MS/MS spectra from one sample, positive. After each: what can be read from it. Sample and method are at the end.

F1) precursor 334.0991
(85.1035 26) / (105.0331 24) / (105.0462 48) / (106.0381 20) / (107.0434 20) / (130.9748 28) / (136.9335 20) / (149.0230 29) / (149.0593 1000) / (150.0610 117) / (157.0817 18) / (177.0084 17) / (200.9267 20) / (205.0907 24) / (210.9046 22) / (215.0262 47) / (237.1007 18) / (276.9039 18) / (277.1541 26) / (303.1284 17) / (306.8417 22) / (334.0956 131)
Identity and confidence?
Tentatively sumatriptan, CNS(=O)(=O)Cc1ccc2[nH]cc(CCN(C)C)c2c1 or a related isomer (C14H21N3O2S, [M+K]+). Another ion of the same compound would help confirm this. Estimated probability 0.52. Elutes at 1.7 min.
Assigned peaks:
- 334.0956 C14H21KN3O2S+ precursor
- 149.0593 C9H9O2+

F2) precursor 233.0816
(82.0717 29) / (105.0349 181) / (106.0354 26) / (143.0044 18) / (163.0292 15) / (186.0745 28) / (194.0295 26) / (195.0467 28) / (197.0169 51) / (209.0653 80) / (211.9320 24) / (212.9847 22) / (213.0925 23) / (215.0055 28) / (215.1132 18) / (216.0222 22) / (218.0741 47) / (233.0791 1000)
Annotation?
Best ion formula, uncertain: C13H13O4+. This scan alone may not settle the call. Elutes at 1.7 min.

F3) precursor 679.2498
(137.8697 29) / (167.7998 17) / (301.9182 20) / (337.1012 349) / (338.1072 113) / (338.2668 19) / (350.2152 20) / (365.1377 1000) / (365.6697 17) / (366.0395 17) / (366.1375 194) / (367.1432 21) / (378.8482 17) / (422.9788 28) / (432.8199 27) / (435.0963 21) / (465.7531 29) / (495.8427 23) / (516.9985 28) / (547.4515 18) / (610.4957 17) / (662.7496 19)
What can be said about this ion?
Ranked ion formulas (unconfirmed): C35H39N2O12+ (score 0.09, explains 62%). Elutes at 1.7 min.

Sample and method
MS platform: maXis
Run type: pooled QC
Study: Danone fermentation study
Keywords: fecal, fermentation, fermented foods
Accession: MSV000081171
